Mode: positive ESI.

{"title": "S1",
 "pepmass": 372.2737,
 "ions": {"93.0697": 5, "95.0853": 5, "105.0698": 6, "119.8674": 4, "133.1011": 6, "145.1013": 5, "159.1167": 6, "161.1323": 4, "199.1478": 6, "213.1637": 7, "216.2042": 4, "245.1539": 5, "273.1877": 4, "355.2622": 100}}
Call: Best ion formula, uncertain: C20H38NO5+. This spectrum alone may not be enough to confirm it. Some main peaks are unassigned, so the spectrum may be mixed.
